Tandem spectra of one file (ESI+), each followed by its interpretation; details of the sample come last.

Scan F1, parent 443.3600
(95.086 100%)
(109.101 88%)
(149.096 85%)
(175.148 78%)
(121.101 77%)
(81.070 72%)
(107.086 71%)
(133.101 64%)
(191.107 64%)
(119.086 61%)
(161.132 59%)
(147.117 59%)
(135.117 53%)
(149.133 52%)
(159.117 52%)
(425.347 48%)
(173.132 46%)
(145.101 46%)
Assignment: Ranked ion formulas (unconfirmed): C23H47N4O4+ 0.66; C28H47N2O2+ 0.10. The first would be C23H46N4O4 as [M+H]+. Assuming C23H47N4O4+: fragment formulas: 425.347 C23H45N4O3+, 191.107 C12H15O2+, 175.148 C13H19+, 173.132 C13H17+, 161.132 C12H17+, 159.117 C12H15+, 149.133 C11H17+, 149.096 C10H13O+, 147.117 C11H15+, 145.101 C11H13+, 135.117 C10H15+, 133.101 C10H13+, 119.086 C9H11+, 109.101 C8H13+, 107.086 C8H11+, 95.086 C7H11+, 81.070 C6H9+. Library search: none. Retention 5.0 min.

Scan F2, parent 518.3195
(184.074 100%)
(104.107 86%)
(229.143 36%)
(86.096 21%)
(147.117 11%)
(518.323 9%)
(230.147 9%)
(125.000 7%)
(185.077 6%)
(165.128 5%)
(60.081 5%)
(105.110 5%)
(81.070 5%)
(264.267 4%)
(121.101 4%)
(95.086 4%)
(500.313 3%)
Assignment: Ion C26H49NO7P+, likely [M+H]+ of C26H48NO7P; structure open. Class: Glycerophospholipids. Retention 5.0 min.
Annotated peaks: 60.081 C3H10N+; 81.070 C6H9+; 86.096 C5H12N+; 104.107 C5H14NO+; 125.000 C2H6O4P+; 147.117 C11H15+; 165.128 C11H17O+; 184.074 C5H15NO4P+; 229.143 C12H21O4+; 518.323 precursor

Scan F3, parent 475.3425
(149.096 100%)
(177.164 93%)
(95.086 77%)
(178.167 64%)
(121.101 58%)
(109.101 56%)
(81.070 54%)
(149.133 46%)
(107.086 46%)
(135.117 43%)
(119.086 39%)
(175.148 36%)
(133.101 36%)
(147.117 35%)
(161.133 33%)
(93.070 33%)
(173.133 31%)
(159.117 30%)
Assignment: Best ion formula, uncertain: C29H47O5+. Retention 5.0 min.
Annotated peaks: 81.070 C6H9+; 93.070 C7H9+; 95.086 C7H11+; 107.086 C8H11+; 109.101 C8H13+; 119.086 C9H11+; 133.101 C10H13+; 135.117 C10H15+; 147.117 C11H15+; 149.096 C10H13O+; 149.133 C11H17+; 159.117 C12H15+; 161.133 C12H17+; 173.133 C13H17+; 175.148 C13H19+; 177.164 C13H21+
Structure candidates for C29H46O5 [M+H]+, most likely first: 16-Desacetylfusidic acid, CC(C)=CCCC(C(=O)O)=C1C(O)CC2(C)C1CC(O)C1C3(C)CCC(O)C(C)C3CCC12C (0.20); none of these (0.80)

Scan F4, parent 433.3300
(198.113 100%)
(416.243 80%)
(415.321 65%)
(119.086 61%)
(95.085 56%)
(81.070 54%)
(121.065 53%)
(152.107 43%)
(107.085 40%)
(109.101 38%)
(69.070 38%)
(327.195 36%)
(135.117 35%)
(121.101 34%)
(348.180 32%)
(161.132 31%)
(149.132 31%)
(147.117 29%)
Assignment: Neutral losses: H2O to 415.321. Small ions: 161.132 C12H17+, 149.132 C11H17+, 147.117 C11H15+, 135.117 C10H15+, 119.086 C9H11+, 109.101 C8H13+, 107.085 C8H11+, 95.085 C7H11+, 81.070 C6H9+, 69.070 C5H9+. No confident formula. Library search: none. Retention 5.0 min.

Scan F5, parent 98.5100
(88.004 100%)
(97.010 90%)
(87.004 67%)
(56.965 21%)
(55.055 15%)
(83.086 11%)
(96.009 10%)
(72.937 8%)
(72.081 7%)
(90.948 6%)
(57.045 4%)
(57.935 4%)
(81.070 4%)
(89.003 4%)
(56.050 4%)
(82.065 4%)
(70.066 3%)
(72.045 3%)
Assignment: No confident formula. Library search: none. Retention 5.0 min.

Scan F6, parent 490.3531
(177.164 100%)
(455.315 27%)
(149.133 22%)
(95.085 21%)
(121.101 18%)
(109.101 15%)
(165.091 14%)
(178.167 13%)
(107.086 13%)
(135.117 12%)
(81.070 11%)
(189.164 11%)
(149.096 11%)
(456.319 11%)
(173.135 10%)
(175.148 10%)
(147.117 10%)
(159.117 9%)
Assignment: Ion C29H48NO5+, likely [M+NH4]+ of C29H44O5; structure open. Retention 5.0 min.
Annotated peaks: 81.070 C6H9+; 95.085 C7H11+; 107.086 C8H11+; 109.101 C8H13+; 135.117 C10H15+; 147.117 C11H15+; 149.096 C10H13O+; 149.133 C11H17+; 159.117 C12H15+; 165.091 C10H13O2+; 175.148 C13H19+; 177.164 C13H21+; 189.164 C14H21+; 455.315 C29H43O4+

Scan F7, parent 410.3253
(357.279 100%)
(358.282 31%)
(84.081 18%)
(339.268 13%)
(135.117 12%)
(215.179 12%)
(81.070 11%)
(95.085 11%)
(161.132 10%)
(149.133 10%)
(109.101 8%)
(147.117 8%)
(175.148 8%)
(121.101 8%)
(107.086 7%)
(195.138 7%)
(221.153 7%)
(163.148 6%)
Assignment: Likely Deoxycholic acid, CC(CCC(=O)O)C1CCC2C3CCC4CC(O)CCC4(C)C3CC(O)C12C or a close isomer (C24H40O4, [M+NH4]+). Class: Steroids and steroid derivatives. Retention 5.0 min.
Annotated peaks: 81.070 C6H9+; 95.085 C7H11+; 107.086 C8H11+; 109.101 C8H13+; 135.117 C10H15+; 147.117 C11H15+; 149.133 C11H17+; 161.132 C12H17+; 163.148 C12H19+; 175.148 C13H19+; 195.138 C12H19O2+; 215.179 C16H23+; 221.153 C14H21O2+; 339.268 C24H35O+; 357.279 C24H37O2+
Structure candidates for C24H40O4 [M+NH4]+, most likely first: Deoxycholic acid, CC(CCC(=O)O)C1CCC2C3CCC4CC(O)CCC4(C)C3CC(O)C12C (0.41); Hyodeoxycholic acid, CC(CCC(=O)O)C1CCC2C3CC(O)C4CC(O)CCC4(C)C3CCC12C (0.08); ChenoDeoxyCholic acid, CC(CCC(=O)O)C1CCC2C3C(O)CC4CC(O)CCC4(C)C3CCC12C (0.08); CC(CCC(=O)O)C1CCC2C3CCC4CC(O)CCC4(C)C3C(O)CC12C (0.04); 11beta,12beta-Dihydroxy-5beta-cholan-24-oic Acid, CC(CCC(=O)O)C1CCC2C3CCC4CCCCC4(C)C3C(O)C(O)C12C (0.04); none of these (0.35)

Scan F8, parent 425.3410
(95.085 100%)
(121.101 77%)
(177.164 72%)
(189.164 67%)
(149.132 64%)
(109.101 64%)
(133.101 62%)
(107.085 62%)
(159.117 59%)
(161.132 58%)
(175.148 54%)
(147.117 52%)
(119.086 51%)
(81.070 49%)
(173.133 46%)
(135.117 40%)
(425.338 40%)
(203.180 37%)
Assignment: Small ions: 149.132 C11H17+, 147.117 C11H15+, 135.117 C10H15+, 133.101 C10H13+, 119.086 C9H11+, 109.101 C8H13+, 107.085 C8H11+, 95.085 C7H11+, 81.070 C6H9+. No confident formula. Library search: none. Retention 5.0 min.

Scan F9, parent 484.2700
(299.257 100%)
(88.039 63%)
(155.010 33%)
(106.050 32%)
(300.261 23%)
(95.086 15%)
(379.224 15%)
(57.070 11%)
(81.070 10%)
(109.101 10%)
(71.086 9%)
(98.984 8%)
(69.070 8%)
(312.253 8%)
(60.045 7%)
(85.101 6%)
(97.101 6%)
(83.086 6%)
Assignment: Probably LPS 15:0, C21H42NO9P, as [M+H]+. A better scan would help confirm this. Retention 5.0 min.
Annotated peaks: 57.070 C4H9+; 60.045 C2H6NO+; 69.070 C5H9+; 71.086 C5H11+; 81.070 C6H9+; 83.086 C6H11+; 85.101 C6H13+; 88.039 C3H6NO2+; 95.086 C7H11+; 97.101 C7H13+; 98.984 H4O4P+; 106.050 C3H8NO3+; 109.101 C8H13+; 155.010 C3H8O5P+; 299.257 C18H35O3+; 312.253 C18H34NO3+; 379.224 C18H36O6P+

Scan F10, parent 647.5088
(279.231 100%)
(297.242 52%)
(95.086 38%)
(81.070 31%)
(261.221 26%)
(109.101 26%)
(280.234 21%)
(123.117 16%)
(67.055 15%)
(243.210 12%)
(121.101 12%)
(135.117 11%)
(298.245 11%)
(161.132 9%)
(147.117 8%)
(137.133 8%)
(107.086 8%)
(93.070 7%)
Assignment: Small ions: 147.117 C11H15+, 137.133 C10H17+, 135.117 C10H15+, 123.117 C9H15+, 109.101 C8H13+, 107.086 C8H11+, 95.086 C7H11+, 93.070 C7H9+, 81.070 C6H9+, 67.055 C5H7+. Ranked ion formulas (unconfirmed): C36H71O9+ 0.49. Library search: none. Retention 5.0 min.

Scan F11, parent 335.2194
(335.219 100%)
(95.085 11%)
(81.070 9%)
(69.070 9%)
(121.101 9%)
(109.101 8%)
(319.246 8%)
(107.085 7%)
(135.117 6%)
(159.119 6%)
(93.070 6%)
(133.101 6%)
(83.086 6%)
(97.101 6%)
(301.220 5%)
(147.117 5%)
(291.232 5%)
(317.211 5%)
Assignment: Ion C20H31O4+, likely [M+H]+ of C20H30O4; structure open. A better scan would help confirm this. Retention 5.0 min.
Annotated peaks: 69.070 C5H9+; 81.070 C6H9+; 83.086 C6H11+; 93.070 C7H9+; 95.085 C7H11+; 97.101 C7H13+; 107.085 C8H11+; 109.101 C8H13+; 133.101 C10H13+; 135.117 C10H15+; 147.117 C11H15+; 291.232 C19H31O2+; 317.211 C20H29O3+; 335.219 precursor

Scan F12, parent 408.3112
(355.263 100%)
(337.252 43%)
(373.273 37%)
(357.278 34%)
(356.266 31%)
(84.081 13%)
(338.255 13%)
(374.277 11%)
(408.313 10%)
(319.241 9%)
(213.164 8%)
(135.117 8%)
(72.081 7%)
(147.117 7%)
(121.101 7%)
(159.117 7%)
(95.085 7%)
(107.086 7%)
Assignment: Tentatively 7alpha-hydroxy-3-oxo-5beta-cholan-24-oate, CC(CCC(=O)O)C1CCC2C3C(O)CC4CC(=O)CCC4(C)C3CCC12C or a related isomer (C24H38O4, [M+NH4]+). Retention 5.0 min.
Annotated peaks: 95.085 C7H11+; 107.086 C8H11+; 135.117 C10H15+; 147.117 C11H15+; 159.117 C12H15+; 213.164 C16H21+; 319.241 C24H31+; 337.252 C24H33O+; 355.263 C24H35O2+; 373.273 C24H37O3+; 408.313 precursor
Structure candidates for C24H38O4 [M+NH4]+, most likely first: 7alpha-hydroxy-3-oxo-5beta-cholan-24-oate, CC(CCC(=O)O)C1CCC2C3C(O)CC4CC(=O)CCC4(C)C3CCC12C (0.42); 12alpha-hydroxy-3-oxo-5beta-cholan-24-oate, CC(CCC(=O)O)C1CCC2C3CCC4CC(=O)CCC4(C)C3CC(O)C12C (0.24); 3beta-Hydroxy-11-oxo-5beta-cholan-24-oic Acid, CC(CCC(=O)O)C1CCC2C3CCC4CC(O)CCC4(C)C3C(=O)CC12C (0.06); CC(CCC(=O)O)C1CCC2C3CC(=O)C4CC(O)CCC4(C)C3CCC12C (0.05); none of these (0.23)

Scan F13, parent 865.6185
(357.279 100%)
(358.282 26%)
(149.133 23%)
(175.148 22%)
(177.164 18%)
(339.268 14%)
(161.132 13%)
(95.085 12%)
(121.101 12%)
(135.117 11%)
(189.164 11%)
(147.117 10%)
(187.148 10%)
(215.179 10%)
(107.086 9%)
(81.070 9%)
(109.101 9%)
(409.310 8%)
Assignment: Best ion formula, uncertain: C50H86N2NaO8+. Another ion of the same compound would help confirm this. Retention 5.0 min.
Annotated peaks: 81.070 C6H9+; 95.085 C7H11+; 107.086 C8H11+; 109.101 C8H13+; 135.117 C10H15+; 147.117 C11H15+; 149.133 C11H17+; 161.132 C12H17+; 175.148 C13H19+; 177.164 C13H21+; 187.148 C14H19+; 189.164 C14H21+; 215.179 C16H23+

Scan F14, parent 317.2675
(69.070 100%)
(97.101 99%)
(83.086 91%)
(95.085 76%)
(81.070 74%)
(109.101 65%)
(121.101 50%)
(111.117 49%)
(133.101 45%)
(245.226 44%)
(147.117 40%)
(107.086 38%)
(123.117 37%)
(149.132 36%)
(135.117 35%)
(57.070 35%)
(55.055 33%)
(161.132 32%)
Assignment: Likely 9,10-Dihydroxystearic acid, CCCCCCCCC(O)C(O)CCCCCCCC(=O)O or a close isomer (C18H36O4, [M+H]+). Class: Fatty Acyls. Retention 5.1 min.
Annotated peaks: 55.055 C4H7+; 57.070 C4H9+; 69.070 C5H9+; 81.070 C6H9+; 83.086 C6H11+; 95.085 C7H11+; 97.101 C7H13+; 107.086 C8H11+; 109.101 C8H13+; 111.117 C8H15+; 123.117 C9H15+; 133.101 C10H13+; 135.117 C10H15+; 147.117 C11H15+; 149.132 C11H17+; 161.132 C12H17+; 245.226 C18H29+

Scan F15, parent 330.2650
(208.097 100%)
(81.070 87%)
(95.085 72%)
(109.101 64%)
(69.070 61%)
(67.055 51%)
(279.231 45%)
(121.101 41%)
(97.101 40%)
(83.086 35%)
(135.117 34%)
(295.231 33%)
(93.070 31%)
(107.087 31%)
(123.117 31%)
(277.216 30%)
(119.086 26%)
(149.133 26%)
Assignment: Composition C18H36NO4+; not identified further. Retention 5.1 min.
Annotated peaks: 67.055 C5H7+; 69.070 C5H9+; 81.070 C6H9+; 83.086 C6H11+; 93.070 C7H9+; 95.085 C7H11+; 97.101 C7H13+; 107.087 C8H11+; 109.101 C8H13+; 119.086 C9H11+; 123.117 C9H15+; 135.117 C10H15+; 149.133 C11H17+; 277.216 C18H29O2+

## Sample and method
Organism or sample type: Mus musculus
Acquired on: Q Exactive
Sample metadata: method: RPLC positive mode Q Exactive; health: healthy; genotype: Ldlr knockout; treatment: air (control); medium: high-fat diet; time: age 10 weeks; material: feces
Data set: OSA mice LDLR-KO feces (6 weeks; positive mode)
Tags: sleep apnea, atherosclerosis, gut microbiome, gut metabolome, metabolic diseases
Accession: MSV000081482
